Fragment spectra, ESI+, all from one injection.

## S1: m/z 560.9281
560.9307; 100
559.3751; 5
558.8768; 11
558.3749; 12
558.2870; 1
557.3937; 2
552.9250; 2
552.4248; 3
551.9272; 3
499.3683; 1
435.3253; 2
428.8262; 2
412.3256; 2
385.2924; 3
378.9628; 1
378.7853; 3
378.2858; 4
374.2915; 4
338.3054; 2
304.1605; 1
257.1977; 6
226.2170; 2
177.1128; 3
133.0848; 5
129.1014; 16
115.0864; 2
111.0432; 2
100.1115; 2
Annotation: By mass alone: 115.0864 C5H11N2O+, 100.1115 C6H14N+. tR 6.4 min.

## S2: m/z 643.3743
400.2519; 5 C18H34N5O5+
313.1825; 9
267.1695; 5 C14H23N2O3+
258.1467; 3
243.1812; 14 C11H23N4O2+
232.1297; 6
221.1389; 7
210.1171; 5 C5H16N5O4+
199.1254; 5
190.1203; 6
188.1026; 9 C7H14N3O3+
177.1123; 34
175.0970; 4
168.1068; 11
166.0899; 9
155.0988; 13
146.0935; 31
144.0767; 15 C5H10N3O2+
134.0881; 5
133.0857; 100
131.0707; 5 C6H11O3+
129.1019; 15 C6H13N2O+
124.0801; 56
117.0906; 12 C6H13O2+
113.0603; 5 C6H9O2+
111.0716; 5
102.0664; 69 C3H8N3O+
99.0788; 3
Annotation: Likely formula C33H50N6O7 ([M+H]+, ion C33H51N6O7+). A better scan would help confirm this. (p = 0.81). tR 8.1 min.

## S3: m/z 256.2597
240.8944; 5
239.2553; 10
238.2926; 3
238.2536; 36 C16H32N+ loss of H2O
214.2479; 2
213.2388; 11
212.2670; 2
212.2368; 100 C14H30N+ loss of C2H4O
198.2222; 2
197.9740; 2
176.0653; 3
175.0320; 3
173.0578; 2
150.9521; 4
143.0844; 2
135.1165; 3
134.9559; 3
132.0425; 2
123.1163; 3
121.1002; 3
113.0677; 2
105.0691; 3
103.0511; 2
97.0989; 4 C7H13+
96.0873; 4
95.0848; 17 C7H11+
Annotation: Best ion formula, uncertain: C16H34NO+. (p = 0.59). tR 8.8 min.

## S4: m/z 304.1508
192.1020; 3
175.0753; 4
157.0647; 12 C11H9O+
155.0606; 3
134.0676; 3
133.0643; 26 C9H9O+
132.0804; 4 C9H10N+
130.0727; 11
129.0693; 100 C10H9+
128.0615; 9
115.0534; 14 C9H7+
Annotation: Best ion formula, uncertain: C17H22NO4+. This ion alone may not settle the call. (p = 0.50). tR 7.2 min.

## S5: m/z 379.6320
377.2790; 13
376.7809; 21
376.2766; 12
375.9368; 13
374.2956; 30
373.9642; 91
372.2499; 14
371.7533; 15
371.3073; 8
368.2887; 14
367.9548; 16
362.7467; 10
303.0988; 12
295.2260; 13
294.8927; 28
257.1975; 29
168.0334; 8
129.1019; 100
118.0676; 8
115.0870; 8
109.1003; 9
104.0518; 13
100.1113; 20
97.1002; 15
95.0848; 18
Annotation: By mass alone: 115.0870 C5H11N2O+, 100.1113 C6H14N+, 97.1002 C7H13+. tR 6.9 min.

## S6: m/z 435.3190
435.3228; 28 precursor
396.2853; 3
389.2688; 2
387.2487; 2
386.2466; 10
377.2934; 3
376.7915; 7
371.3127; 7
358.3004; 3
357.2978; 14 C21H41O4+ loss of C4H2N2
354.2748; 8 C24H36NO+ loss of CH7NO3
259.1474; 10
244.2127; 3
241.1913; 6
231.1525; 13
227.1763; 4
224.1655; 3
213.1954; 2
199.1802; 4 C11H23N2O+
156.1012; 21 C8H14NO2+
142.0858; 3
129.1034; 5
128.1063; 26 C7H14NO+
118.0677; 18
114.0905; 3
104.0517; 3
101.1139; 6
100.1110; 100 C6H14N+
Annotation: Best ion formula, uncertain: C25H43N2O4+. (p = 0.53). tR 6.5 min.

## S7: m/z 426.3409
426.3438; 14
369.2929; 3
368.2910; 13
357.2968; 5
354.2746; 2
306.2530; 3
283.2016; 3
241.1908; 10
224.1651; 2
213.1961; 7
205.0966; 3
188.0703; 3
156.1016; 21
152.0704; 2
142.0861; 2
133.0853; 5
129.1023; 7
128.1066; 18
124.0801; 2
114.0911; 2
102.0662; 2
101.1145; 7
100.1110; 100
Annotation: By mass alone: 100.1110 C6H14N+. tR 6.6 min.

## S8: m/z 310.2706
310.2744; 15 precursor
293.2684; 13
292.2639; 36 C19H34NO+ loss of H2O
271.7527; 6
268.2661; 24
260.2395; 6
260.1437; 12
250.2527; 57 C17H32N+ loss of C2H4O2
243.1819; 38
233.2256; 21 C17H29+ loss of C2H7NO2
227.1628; 6
149.1372; 10
147.1137; 6
135.1170; 21 C10H15+
130.1037; 12
129.1021; 100
123.1157; 9 C9H15+
121.1004; 51 C9H13+
115.0858; 15
112.1130; 6 C7H14N+
111.1159; 8 C8H15+
109.1001; 41 C8H13+
107.0840; 27 C8H11+
105.0683; 9 C8H9+
104.0509; 18
101.1059; 8
97.1001; 7 C7H13+
95.0847; 47 C7H11+
Annotation: Best ion formula, uncertain: C19H36NO2+. (p = 0.81). tR 8.8 min.

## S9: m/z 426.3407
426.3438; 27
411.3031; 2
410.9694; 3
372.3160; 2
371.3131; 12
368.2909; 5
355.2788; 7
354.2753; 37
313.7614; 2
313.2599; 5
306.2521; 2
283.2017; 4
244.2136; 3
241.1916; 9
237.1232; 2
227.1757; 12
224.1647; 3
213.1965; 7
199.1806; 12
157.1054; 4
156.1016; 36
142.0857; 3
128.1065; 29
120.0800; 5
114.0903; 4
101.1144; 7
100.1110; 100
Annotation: By mass alone: 100.1110 C6H14N+. tR 6.8 min.

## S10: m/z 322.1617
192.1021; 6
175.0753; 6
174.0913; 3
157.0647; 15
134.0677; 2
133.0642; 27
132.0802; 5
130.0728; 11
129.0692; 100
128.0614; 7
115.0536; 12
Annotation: Tentative formulas, best first: C15H25NNaO5+ (score 0.08, explains 94%). tR 7.2 min.

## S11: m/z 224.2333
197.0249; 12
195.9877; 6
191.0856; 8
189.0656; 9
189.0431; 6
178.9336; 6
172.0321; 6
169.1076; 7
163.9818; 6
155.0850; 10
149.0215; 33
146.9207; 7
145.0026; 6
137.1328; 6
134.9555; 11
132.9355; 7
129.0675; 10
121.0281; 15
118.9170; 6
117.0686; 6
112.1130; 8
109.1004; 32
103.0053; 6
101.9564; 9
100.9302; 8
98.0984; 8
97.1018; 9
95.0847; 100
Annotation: No annotation. tR 8.7 min.

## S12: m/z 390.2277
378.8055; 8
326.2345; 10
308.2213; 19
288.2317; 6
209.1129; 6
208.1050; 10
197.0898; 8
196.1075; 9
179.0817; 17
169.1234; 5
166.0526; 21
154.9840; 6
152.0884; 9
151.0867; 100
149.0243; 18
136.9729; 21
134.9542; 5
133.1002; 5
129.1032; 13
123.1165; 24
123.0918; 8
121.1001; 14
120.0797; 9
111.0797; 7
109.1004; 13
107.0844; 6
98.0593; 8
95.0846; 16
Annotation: By mass alone: 129.1032 C6H13N2O+, 123.0918 C7H11N2+. tR 8.7 min.

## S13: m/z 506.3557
506.3552; 14 precursor
503.3379; 18
502.3291; 30
410.2529; 21
226.0683; 10 C10H12NO5+
224.2015; 22 C14H26NO+
221.1384; 11
199.1251; 9
178.1151; 8
177.1115; 31
168.1085; 8
165.1648; 9
156.1011; 8 C8H14NO2+
155.0998; 9
148.1181; 8
147.1130; 62 C6H15N2O2+
146.0949; 20 C10H12N+
144.0753; 17 C5H10N3O2+
133.0855; 88
130.1026; 8
130.0857; 20 C6H12NO2+
129.1003; 18 C6H13N2O+
124.0799; 82
117.0917; 12 C6H13O2+
111.0731; 9
104.0518; 22
102.0667; 100 C3H8N3O+
97.0993; 8 C7H13+
Annotation: Likely formula C28H47N3O5 ([M+H]+, ion C28H48N3O5+). A better scan would help confirm this. (p = 0.74). tR 8.0 min.

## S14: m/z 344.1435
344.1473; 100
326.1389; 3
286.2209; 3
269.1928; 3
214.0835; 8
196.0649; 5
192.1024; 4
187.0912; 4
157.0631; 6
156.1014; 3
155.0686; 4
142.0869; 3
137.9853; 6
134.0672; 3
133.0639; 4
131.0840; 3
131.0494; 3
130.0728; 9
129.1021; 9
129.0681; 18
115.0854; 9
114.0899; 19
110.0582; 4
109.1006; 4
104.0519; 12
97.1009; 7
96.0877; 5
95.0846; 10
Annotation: By mass alone: 115.0854 C5H11N2O+, 97.1009 C7H13+. tR 7.2 min.

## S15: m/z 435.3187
435.3224; 21 precursor
426.8364; 3
418.8023; 5
396.2856; 8
394.7914; 5
386.2475; 6
377.2931; 11
376.7919; 26
372.2314; 9
371.3130; 13
358.3004; 7
357.2974; 35 C21H41O4+ loss of C4H2N2
354.2759; 5 C24H36NO+ loss of CH7NO3
269.1867; 6 C14H25N2O3+
259.1472; 8
244.2131; 3
241.1914; 10
231.1524; 10
227.1770; 3
199.1812; 4 C11H23N2O+
156.1019; 20 C8H14NO2+
142.0859; 5 C7H12NO2+
129.1031; 6 C6H13N2O+
128.1064; 39 C7H14NO+
118.0675; 3
114.0905; 4
101.1144; 6
100.1110; 100 C6H14N+
Annotation: Best ion formula, uncertain: C25H43N2O4+. (p = 0.53). tR 6.6 min.

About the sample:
Organism: Photorhabdus or Xenorhabdus
Mass spectrometer: impact
Preparation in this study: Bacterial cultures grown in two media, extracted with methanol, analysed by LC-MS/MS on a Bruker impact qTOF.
Extract: methanol
Method: Bruker impact qTOF LC-MS/MS
Material: bacterial culture extract
Data set: PhotoXeno Thai screen
Repository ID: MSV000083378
